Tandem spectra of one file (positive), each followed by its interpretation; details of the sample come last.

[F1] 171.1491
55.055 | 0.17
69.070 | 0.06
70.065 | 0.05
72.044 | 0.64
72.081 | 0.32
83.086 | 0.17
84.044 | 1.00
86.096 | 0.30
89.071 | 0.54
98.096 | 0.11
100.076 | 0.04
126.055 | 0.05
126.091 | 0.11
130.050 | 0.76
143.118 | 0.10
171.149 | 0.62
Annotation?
Ion C9H19N2O+, likely [M+H]+ of C9H18N2O; structure open. Confidence 0.77. Elutes at 2.5 min.
Peak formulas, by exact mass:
  55.055 C4H7+
  69.070 C5H9+
  70.065 C4H8N+
  72.044 C3H6NO+ (loss of C6H13N)
  72.081 C4H10N+ (loss of C5H9NO)
  83.086 C6H11+ (loss of C3H8N2O)
  84.044 C4H6NO+ (loss of C5H13N)
  86.096 C5H12N+ (loss of C4H7NO)
  89.071 C3H9N2O+ (loss of C6H10)
  98.096 C6H12N+ (loss of C3H7NO)
  100.076 C5H10NO+ (loss of C4H9N)
  126.091 C7H12NO+ (loss of C2H7N)
  143.118 C7H15N2O+ (loss of C2H4)
  171.149 C9H19N2O+ (precursor)
Chance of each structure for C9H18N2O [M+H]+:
  3-Cyclohexyl-1,1-dimethylurea, CN(C)C(=O)NC1CCCCC1 (0.20)
  none of these (0.80)

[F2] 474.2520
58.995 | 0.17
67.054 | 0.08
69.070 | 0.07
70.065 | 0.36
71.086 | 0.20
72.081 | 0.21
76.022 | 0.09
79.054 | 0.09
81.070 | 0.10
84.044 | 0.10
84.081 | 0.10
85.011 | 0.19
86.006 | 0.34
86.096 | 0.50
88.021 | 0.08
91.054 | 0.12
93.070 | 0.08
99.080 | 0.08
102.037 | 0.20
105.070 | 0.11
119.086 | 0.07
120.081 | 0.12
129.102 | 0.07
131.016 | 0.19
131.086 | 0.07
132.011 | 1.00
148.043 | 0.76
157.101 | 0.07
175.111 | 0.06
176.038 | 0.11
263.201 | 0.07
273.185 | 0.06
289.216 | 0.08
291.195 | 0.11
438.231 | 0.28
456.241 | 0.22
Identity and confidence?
Ion C23H40NO7S+, likely [M+H]+ of C23H39NO7S; structure open. Confidence 0.72. Elutes at 2.5 min.
Peak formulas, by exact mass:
  58.995 C2H3S+
  67.054 C5H7+
  69.070 C5H9+
  70.065 C4H8N+
  71.086 C5H11+
  72.081 C4H10N+
  76.022 C2H6NS+
  79.054 C6H7+
  81.070 C6H9+
  84.044 C4H6NO+
  84.081 C5H10N+
  85.011 C4H5S+
  86.006 C3H4NS+
  86.096 C5H12N+
  88.021 C3H6NS+
  91.054 C7H7+
  93.070 C7H9+
  99.080 C6H11O+
  102.037 C4H8NS+
  105.070 C8H9+
  119.086 C9H11+
  120.081 C8H10N+
  131.016 C5H7O2S+
  131.086 C10H11+
  132.011 C4H6NO2S+
  148.043 C5H10NO2S+
  157.101 C12H13+
  175.111 C12H15O+
  176.038 C6H10NO3S+
  263.201 C17H27O2+
  273.185 C18H25O2+
  289.216 C19H29O2+
  291.195 C18H27O3+
  438.231 C23H36NO5S+ (loss of 2 H2O)
  456.241 C23H38NO6S+ (loss of H2O)

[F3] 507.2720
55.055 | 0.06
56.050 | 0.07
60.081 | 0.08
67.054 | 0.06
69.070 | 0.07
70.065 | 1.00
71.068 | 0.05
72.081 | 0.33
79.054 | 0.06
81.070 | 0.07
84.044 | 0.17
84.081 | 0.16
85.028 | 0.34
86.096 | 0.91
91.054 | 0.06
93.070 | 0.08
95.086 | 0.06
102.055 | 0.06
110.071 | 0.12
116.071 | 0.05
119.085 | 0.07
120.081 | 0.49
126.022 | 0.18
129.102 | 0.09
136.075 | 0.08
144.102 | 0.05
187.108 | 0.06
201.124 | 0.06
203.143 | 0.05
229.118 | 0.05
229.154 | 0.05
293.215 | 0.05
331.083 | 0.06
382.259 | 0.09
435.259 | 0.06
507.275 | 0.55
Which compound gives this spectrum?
Ion C23H43N2O8S+, likely [M+H]+ of C23H42N2O8S; structure open. A better scan would help confirm this. Confidence 0.71. Elutes at 2.5 min.
Peak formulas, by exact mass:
  55.055 C4H7+
  56.050 C3H6N+
  60.081 C3H10N+
  67.054 C5H7+
  69.070 C5H9+
  70.065 C4H8N+
  72.081 C4H10N+
  79.054 C6H7+
  81.070 C6H9+
  84.044 C4H6NO+
  84.081 C5H10N+
  85.028 C4H5O2+
  86.096 C5H12N+
  91.054 C7H7+
  93.070 C7H9+
  95.086 C7H11+
  102.055 C4H8NO2+
  116.071 C5H10NO2+
  119.085 C9H11+
  120.081 C8H10N+
  126.022 C2H8NO3S+
  129.102 C6H13N2O+
  136.075 C8H10NO+
  144.102 C7H14NO2+
  187.108 C8H15N2O3+
  201.124 C9H17N2O3+
  203.143 C14H19O+
  229.118 C10H17N2O4+
  229.154 C11H21N2O3+
  293.215 C15H33O3S+
  382.259 C21H36NO5+
  507.275 C23H43N2O8S+ (precursor)

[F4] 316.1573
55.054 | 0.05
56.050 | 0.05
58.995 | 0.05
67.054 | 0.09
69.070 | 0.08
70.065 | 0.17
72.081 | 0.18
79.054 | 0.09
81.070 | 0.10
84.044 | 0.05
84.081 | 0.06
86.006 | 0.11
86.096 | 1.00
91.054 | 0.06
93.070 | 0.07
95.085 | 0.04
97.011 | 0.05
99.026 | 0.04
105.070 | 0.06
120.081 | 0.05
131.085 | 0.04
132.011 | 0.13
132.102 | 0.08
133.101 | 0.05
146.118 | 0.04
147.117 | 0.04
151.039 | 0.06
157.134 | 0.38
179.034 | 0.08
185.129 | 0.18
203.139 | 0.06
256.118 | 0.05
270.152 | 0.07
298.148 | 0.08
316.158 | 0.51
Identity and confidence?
Ion formula probably C15H26NO4S+. Confidence 0.69. Elutes at 2.5 min.
Peak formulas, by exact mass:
  55.054 C4H7+
  56.050 C3H6N+
  58.995 C2H3S+
  67.054 C5H7+
  69.070 C5H9+
  70.065 C4H8N+
  72.081 C4H10N+
  79.054 C6H7+
  81.070 C6H9+
  84.044 C4H6NO+
  84.081 C5H10N+
  86.006 C3H4NS+
  86.096 C5H12N+
  91.054 C7H7+
  93.070 C7H9+
  95.085 C7H11+
  97.011 C5H5S+
  99.026 C5H7S+
  105.070 C8H9+
  120.081 C8H10N+
  131.085 C10H11+
  132.011 C4H6NO2S+
  132.102 C6H14NO2+
  133.101 C10H13+
  146.118 C7H16NO2+
  147.117 C11H15+
  151.039 C8H7O3+
  270.152 C14H24NO2S+ (loss of CH2O2)
  298.148 C15H24NO3S+ (loss of H2O)
  316.158 C15H26NO4S+ (precursor)

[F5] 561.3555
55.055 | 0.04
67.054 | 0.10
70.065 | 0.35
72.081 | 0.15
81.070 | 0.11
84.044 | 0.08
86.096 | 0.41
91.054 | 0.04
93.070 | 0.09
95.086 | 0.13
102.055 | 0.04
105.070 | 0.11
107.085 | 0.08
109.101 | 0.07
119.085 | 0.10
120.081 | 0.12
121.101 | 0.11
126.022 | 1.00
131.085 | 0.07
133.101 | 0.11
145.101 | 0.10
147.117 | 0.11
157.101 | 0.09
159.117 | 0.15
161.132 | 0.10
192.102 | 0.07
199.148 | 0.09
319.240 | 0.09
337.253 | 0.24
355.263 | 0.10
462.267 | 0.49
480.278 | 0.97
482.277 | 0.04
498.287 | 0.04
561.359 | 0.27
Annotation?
Ion formula probably C28H53N2O7S+. Confidence 0.60. Elutes at 2.5 min.
Peak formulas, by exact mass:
  55.055 C4H7+
  67.054 C5H7+
  70.065 C4H8N+
  72.081 C4H10N+
  81.070 C6H9+
  84.044 C4H6NO+
  86.096 C5H12N+
  91.054 C7H7+
  93.070 C7H9+
  95.086 C7H11+
  102.055 C4H8NO2+
  105.070 C8H9+
  107.085 C8H11+
  109.101 C8H13+
  119.085 C9H11+
  120.081 C8H10N+
  121.101 C9H13+
  126.022 C2H8NO3S+
  131.085 C10H11+
  133.101 C10H13+
  145.101 C11H13+
  147.117 C11H15+
  157.101 C12H13+
  159.117 C12H15+
  161.132 C12H17+
  192.102 C11H14NO2+
  199.148 C15H19+
  337.253 C16H37N2O3S+
  462.267 C26H40NO4S+ (loss of C2H13NO3)
  480.278 C26H42NO5S+ (loss of C2H11NO2)
  498.287 C26H44NO6S+ (loss of C2H9NO)
  561.359 C28H53N2O7S+ (precursor)

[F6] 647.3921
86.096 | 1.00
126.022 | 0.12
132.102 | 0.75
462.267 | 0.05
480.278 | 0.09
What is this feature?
By mass alone: 132.102 C6H14NO2+, 86.096 C5H12N+. Often a marker: 86.096 (leucine or isoleucine immonium); isomers are possible. Elutes at 2.5 min.

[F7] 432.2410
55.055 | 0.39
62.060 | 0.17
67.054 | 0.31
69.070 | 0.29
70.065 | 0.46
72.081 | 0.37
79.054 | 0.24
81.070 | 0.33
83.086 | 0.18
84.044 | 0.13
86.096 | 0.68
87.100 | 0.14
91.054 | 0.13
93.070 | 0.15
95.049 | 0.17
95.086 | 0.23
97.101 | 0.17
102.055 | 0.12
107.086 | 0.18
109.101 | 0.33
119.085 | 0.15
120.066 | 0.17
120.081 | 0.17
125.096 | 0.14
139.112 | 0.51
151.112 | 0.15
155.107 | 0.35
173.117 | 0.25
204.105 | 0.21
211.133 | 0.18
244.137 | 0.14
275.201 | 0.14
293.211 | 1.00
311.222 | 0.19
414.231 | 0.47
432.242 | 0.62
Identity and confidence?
Ion formula probably C21H38NO6S+. Another ion of the same compound would help confirm this. Confidence 0.83. Elutes at 2.5 min.
Peak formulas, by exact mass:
  55.055 C4H7+
  62.060 C2H8NO+
  67.054 C5H7+
  69.070 C5H9+
  70.065 C4H8N+
  72.081 C4H10N+
  79.054 C6H7+
  81.070 C6H9+
  83.086 C6H11+
  84.044 C4H6NO+
  86.096 C5H12N+
  91.054 C7H7+
  93.070 C7H9+
  95.049 C6H7O+
  95.086 C7H11+
  97.101 C7H13+
  102.055 C4H8NO2+
  107.086 C8H11+
  109.101 C8H13+
  119.085 C9H11+
  120.066 C4H10NO3+
  120.081 C8H10N+
  125.096 C8H13O+
  139.112 C9H15O+
  151.112 C10H15O+
  155.107 C9H15O2+
  173.117 C9H17O3+
  204.105 C9H18NO2S+
  211.133 C12H19O3+
  244.137 C12H22NO2S+
  275.201 C18H27O2+
  293.211 C18H29O3+
  311.222 C18H31O4+
  414.231 C21H36NO5S+ (loss of H2O)
  432.242 C21H38NO6S+ (precursor)

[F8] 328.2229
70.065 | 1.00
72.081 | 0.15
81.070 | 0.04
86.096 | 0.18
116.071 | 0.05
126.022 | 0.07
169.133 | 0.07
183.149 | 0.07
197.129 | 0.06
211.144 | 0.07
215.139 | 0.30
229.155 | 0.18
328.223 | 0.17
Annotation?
[M+H]+ of C16H29N3O4; a weak lead is CCC(C)C(NC(=O)C1CCCN1C(=O)C(N)C(C)C)C(=O)O or something close to it. Confidence 0.52. Elutes at 2.5 min.
Peak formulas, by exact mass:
  70.065 C4H8N+
  72.081 C4H10N+
  81.070 C6H9+
  86.096 C5H12N+
  116.071 C5H10NO2+
  169.133 C9H17N2O+
  183.149 C10H19N2O+
  197.129 C10H17N2O2+
  211.144 C11H19N2O2+
  215.139 C10H19N2O3+
  229.155 C11H21N2O3+ (loss of C5H9NO)
  328.223 C16H30N3O4+ (precursor)
Chance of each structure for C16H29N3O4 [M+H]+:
  Ile-Pro-Val, CCC(C)C(N)C(=O)N1CCCC1C(=O)NC(C(=O)O)C(C)C (0.28)
  Leu-Pro-Val, CC(C)CC(N)C(=O)N1CCCC1C(=O)NC(C(=O)O)C(C)C (0.10)
  CCC(C)C(NC(=O)C1CCCN1C(=O)C(N)C(C)C)C(=O)O (0.03)
  none of these (0.59)

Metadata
Mass spectrometer: Q Exactive
Run type: pooled QC
Method: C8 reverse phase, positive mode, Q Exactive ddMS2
Title: Mice GIMap Small-Intestine Positive
Repository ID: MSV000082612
